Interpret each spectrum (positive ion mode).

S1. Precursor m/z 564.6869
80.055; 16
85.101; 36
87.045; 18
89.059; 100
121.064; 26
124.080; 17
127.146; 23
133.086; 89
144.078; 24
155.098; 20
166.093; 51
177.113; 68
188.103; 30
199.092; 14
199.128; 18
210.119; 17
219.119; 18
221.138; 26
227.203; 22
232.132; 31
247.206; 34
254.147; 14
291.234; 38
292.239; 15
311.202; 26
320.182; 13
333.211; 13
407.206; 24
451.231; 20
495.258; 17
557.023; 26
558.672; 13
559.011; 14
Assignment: Fragments with one fitting formula: 89.059 C4H9O2+, 87.045 C4H7O2+, 85.101 C6H13+. Often a marker: 89.059 (polyethylene glycol unit); isomers are possible. Eluted at 6.2 min.

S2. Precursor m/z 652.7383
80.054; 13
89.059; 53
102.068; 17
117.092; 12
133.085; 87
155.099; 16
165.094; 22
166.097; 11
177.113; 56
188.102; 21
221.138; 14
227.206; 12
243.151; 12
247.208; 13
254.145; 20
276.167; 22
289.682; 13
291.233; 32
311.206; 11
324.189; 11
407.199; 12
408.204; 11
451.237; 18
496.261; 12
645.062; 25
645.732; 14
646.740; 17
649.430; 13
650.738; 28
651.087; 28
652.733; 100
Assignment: Fragments with one fitting formula: 166.097 C8H12N3O+, 89.059 C4H9O2+. Often a marker: 89.059 (polyethylene glycol unit); isomers are possible. Eluted at 6.1 min.

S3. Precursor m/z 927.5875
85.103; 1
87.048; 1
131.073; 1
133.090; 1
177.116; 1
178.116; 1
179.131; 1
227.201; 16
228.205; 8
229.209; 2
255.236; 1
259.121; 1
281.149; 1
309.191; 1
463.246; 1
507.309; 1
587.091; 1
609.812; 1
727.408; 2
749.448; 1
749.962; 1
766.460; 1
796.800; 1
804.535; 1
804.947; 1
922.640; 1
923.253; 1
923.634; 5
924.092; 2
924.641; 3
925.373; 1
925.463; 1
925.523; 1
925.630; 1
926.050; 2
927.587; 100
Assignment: Best ion formula, uncertain: C44H88NaO18+. A better scan would help confirm this. Eluted at 6.2 min.

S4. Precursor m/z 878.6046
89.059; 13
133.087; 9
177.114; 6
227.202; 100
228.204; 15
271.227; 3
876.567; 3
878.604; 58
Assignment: Best ion formula, uncertain: C42H88NO17+. This spectrum alone may not be enough to confirm it. Eluted at 6.2 min.

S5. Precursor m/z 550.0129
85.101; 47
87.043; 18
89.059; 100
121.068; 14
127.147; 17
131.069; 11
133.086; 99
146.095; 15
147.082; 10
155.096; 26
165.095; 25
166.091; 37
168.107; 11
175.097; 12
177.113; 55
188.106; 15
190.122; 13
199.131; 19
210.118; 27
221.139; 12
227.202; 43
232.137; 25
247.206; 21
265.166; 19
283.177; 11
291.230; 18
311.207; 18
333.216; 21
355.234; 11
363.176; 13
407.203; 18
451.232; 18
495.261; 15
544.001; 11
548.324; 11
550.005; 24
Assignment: Fragments with one fitting formula: 133.086 C6H13O3+, 127.147 C9H19+, 89.059 C4H9O2+, 87.043 C4H7O2+, 85.101 C6H13+. Often a marker: 133.086 (polyethylene glycol unit), 89.059 (polyethylene glycol unit); isomers are possible. Eluted at 6.2 min.

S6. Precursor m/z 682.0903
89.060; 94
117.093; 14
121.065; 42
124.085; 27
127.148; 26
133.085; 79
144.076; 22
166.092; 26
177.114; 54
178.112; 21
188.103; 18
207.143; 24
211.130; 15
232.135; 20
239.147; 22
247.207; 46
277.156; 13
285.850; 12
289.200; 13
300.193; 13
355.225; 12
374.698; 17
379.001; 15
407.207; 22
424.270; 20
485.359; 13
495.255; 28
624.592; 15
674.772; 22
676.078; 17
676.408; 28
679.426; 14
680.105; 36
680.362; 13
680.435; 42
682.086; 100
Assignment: Fragments with one fitting formula: 144.076 C5H10N3O2+, 127.148 C9H19+, 121.065 C8H9O+, 89.060 C4H9O2+. Often a marker: 89.060 (polyethylene glycol unit); isomers are possible. Eluted at 6.1 min.

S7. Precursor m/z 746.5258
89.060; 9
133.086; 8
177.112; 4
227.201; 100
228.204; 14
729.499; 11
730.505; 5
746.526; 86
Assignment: [M+NH4]+ of C36H72O14; probably CCCCCCCCCCCC(=O)OCCOCCOCCOCCOCCOCCOCCOCCOCCOCCOCCOCCO or a near isomer. Class: Fatty Acyls. Eluted at 6.2 min.
Possible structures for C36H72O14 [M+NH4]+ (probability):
  72% CCCCCCCCCCCC(=O)OCCOCCOCCOCCOCCOCCOCCOCCOCCOCCOCCOCCO
  28% other
Fragment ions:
  89.060 C4H9O2+
  133.086 C6H13O3+
  227.201 C14H27O2+
  729.499 C36H73O14+ (loss of NH3)
  746.526 precursor

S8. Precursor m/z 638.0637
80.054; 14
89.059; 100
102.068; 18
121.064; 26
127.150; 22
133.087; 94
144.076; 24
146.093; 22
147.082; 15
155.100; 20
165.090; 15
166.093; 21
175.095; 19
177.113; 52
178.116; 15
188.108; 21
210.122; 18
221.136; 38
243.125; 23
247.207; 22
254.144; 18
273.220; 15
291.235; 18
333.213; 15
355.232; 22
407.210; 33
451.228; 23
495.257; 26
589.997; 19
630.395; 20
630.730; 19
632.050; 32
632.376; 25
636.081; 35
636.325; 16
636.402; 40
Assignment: Fragments with one fitting formula: 144.076 C5H10N3O2+, 89.059 C4H9O2+. Often a marker: 89.059 (polyethylene glycol unit); isomers are possible. Eluted at 6.1 min.

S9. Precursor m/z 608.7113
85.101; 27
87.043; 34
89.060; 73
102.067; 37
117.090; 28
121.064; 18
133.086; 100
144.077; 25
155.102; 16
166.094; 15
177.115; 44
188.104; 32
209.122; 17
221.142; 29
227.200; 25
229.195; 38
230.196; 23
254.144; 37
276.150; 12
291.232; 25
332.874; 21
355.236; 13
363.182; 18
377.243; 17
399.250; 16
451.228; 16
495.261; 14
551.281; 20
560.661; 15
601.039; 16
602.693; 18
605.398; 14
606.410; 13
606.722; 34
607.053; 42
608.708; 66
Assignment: Fragments with one fitting formula: 133.086 C6H13O3+, 89.060 C4H9O2+, 87.043 C4H7O2+, 85.101 C6H13+. Often a marker: 133.086 (polyethylene glycol unit), 89.060 (polyethylene glycol unit); isomers are possible. Eluted at 6.2 min.

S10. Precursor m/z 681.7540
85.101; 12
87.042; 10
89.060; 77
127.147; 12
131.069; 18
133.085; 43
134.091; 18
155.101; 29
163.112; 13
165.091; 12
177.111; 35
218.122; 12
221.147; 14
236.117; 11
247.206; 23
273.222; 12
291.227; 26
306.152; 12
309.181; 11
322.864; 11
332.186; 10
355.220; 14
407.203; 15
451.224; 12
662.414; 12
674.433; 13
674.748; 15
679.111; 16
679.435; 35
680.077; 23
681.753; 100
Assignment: Fragments with one fitting formula: 127.147 C9H19+, 89.060 C4H9O2+, 85.101 C6H13+. Often a marker: 89.060 (polyethylene glycol unit); isomers are possible. Eluted at 6.1 min.

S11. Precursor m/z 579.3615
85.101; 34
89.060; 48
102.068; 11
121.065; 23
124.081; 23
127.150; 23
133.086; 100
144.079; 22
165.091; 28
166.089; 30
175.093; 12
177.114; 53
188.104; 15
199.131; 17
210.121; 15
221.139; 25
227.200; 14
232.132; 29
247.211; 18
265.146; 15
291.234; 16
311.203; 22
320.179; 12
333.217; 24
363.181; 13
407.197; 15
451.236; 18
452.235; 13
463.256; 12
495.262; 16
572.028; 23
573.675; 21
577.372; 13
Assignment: Fragments with one fitting formula: 121.065 C8H9O+, 89.060 C4H9O2+, 85.101 C6H13+. Often a marker: 89.060 (polyethylene glycol unit); isomers are possible. Eluted at 6.2 min.

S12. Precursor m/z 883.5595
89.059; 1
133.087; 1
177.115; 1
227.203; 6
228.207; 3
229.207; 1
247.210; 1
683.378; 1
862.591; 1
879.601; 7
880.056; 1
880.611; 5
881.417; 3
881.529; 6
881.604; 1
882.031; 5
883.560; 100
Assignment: Best ion formula, uncertain: C42H84NaO17+. Eluted at 6.2 min.

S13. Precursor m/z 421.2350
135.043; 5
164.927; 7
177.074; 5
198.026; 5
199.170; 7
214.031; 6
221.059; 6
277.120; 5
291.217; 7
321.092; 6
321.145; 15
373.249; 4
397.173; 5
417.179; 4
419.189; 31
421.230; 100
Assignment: Composition C18H39NaO7P+; not identified further. A better scan would help confirm this. Eluted at 6.1 min.

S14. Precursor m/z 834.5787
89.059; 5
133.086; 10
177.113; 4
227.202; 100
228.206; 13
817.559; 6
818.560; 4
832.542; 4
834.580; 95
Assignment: Fragments with one fitting formula: 133.086 C6H13O3+, 89.059 C4H9O2+. Eluted at 6.2 min.

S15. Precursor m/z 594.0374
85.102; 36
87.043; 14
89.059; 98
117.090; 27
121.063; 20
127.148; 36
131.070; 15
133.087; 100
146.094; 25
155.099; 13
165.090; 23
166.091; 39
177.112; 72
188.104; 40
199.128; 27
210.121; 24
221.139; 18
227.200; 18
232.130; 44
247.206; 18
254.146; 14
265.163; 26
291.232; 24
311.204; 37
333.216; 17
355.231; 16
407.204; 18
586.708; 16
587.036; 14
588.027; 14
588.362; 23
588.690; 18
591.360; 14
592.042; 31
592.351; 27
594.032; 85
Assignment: Fragments with one fitting formula: 127.148 C9H19+, 89.059 C4H9O2+. Often a marker: 89.059 (polyethylene glycol unit); isomers are possible. Eluted at 6.2 min.

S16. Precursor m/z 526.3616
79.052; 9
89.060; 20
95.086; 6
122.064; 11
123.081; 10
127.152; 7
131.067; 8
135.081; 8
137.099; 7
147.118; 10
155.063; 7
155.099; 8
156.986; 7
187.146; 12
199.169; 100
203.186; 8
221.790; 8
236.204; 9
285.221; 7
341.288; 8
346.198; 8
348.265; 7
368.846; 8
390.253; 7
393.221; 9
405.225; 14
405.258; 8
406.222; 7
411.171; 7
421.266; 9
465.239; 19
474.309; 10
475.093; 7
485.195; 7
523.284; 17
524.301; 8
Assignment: Fragments with one fitting formula: 135.081 C9H11O+, 95.086 C7H11+, 89.060 C4H9O2+. Often a marker: 89.060 (polyethylene glycol unit); isomers are possible. Eluted at 6.1 min.

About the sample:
Organism: Homo sapiens
MS platform: maXis
Study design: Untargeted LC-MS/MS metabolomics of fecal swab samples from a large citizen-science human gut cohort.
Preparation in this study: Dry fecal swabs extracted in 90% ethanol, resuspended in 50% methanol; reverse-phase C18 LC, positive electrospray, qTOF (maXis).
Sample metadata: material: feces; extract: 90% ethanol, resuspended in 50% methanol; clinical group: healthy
Title: AmericanGut3K dataset
Accession: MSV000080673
